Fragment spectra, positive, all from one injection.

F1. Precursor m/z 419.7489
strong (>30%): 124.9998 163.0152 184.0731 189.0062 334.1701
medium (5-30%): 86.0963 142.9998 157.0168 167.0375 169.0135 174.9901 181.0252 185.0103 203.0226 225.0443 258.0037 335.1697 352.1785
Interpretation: Low-mass fragments fit 86.0963 C5H12N+. No confident formula. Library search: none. It comes off at 13.2 min.

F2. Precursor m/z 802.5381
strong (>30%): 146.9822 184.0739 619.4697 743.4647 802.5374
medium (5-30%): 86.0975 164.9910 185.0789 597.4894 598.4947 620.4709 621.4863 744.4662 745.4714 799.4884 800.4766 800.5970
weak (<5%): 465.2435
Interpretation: Losses from the precursor: C3H9N to 743.4647. Assigned ions: 743.4647 C41H69NaO8P+, 597.4894 C39H65O4+, 146.9822 C2H5NaO4P+. C44H78NNaO8P+; most likely C44H78NO8P as [M+Na]+. No structure assigned. Class: Glycerophospholipids. Confidence 0.90. It comes off at 10.9 min.

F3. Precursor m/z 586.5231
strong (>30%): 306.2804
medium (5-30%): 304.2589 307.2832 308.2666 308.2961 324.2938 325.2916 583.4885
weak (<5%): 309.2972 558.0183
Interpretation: Best ion formula, uncertain: C38H68NO3+. This scan alone may not settle the call. Confidence 0.71. It comes off at 11.4 min.
Possible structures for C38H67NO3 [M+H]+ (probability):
  CCC=CCC=CCC=CCCCCCCCC(=O)OCCNC(=O)CCCCCCCC=CCCCCCCCC (in silico), p=0.10
  CCCCCC=CCC=CCCCCCCCC(=O)N(CCO)C(=O)CCCCCCCC=CCC=CCCCCC, p=0.06
  none of these, p=0.84

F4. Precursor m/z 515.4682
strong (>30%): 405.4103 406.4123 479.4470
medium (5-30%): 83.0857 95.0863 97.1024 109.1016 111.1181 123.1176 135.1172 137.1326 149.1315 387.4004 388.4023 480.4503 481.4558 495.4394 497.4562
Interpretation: Losses from the precursor: H2O to 497.4562, 2 H2O to 479.4470. Fragment formulas: 479.4470 C31H59O3+, 405.4103 C28H53O+, 387.4004 C28H51+, 95.0863 C7H11+. C31H63O5+; most likely C31H62O5 as [M+H]+. No structure assigned. Confidence 0.99. It comes off at 10.2 min.

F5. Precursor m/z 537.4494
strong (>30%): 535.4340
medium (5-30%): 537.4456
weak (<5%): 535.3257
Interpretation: Composition C31H62NaO5+; not identified further. Another ion of the same compound would help confirm this. It comes off at 10.2 min.

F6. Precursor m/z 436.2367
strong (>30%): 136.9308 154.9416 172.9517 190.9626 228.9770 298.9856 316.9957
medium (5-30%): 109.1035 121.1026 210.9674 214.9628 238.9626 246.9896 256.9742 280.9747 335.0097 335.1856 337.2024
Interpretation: No confident formula. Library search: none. It comes off at 13.2 min.

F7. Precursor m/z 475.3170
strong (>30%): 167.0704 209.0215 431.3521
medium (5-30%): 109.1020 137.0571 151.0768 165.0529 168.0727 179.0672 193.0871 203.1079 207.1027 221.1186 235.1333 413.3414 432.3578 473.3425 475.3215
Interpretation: Assigned ions: 235.1333 C14H19O3+, 207.1027 C12H15O3+, 193.0871 C11H13O3+, 167.0704 C9H11O3+. Best ion formula, uncertain: C27H43N2O5+. It comes off at 10.7 min.

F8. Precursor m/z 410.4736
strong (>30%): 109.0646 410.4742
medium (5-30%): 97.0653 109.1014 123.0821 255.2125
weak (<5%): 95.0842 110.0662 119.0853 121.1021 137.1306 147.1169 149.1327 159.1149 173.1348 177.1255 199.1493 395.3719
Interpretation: Low-mass fragments fit 149.1327 C11H17+, 147.1169 C11H15+, 119.0853 C9H11+, 109.1014 C8H13+, 97.0653 C6H9O+. No confident formula. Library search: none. It comes off at 11.3 min.

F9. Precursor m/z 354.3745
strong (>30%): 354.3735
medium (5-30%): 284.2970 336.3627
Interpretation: Losses from the precursor: H2O to 336.3627. [M+H]+ of C23H47NO; probably amylamine-C18:0, CCCCCCCCCCCCCCCCCC(=O)NCCCCC or a near isomer. This scan alone may not settle the call. Confidence 0.73. It comes off at 11.0 min.
Possible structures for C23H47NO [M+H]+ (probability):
  amylamine-C18:0, CCCCCCCCCCCCCCCCCC(=O)NCCCCC, p=0.16
  N-butylnonadecanamide, CCCCCCCCCCCCCCCCCCC(=O)NCCCC, p=0.04
  N-(3-methylbutyl)octadecanamide, CCCCCCCCCCCCCCCCCC(=O)NCCC(C)C, p=0.03
  none of these, p=0.77

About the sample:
Source given for the study: food metagenome
MS platform: maXis
Extract: ethanol
Material: food and beverage
Method: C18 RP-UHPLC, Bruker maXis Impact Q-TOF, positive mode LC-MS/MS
Data set: Global Foodomics dataset 3500
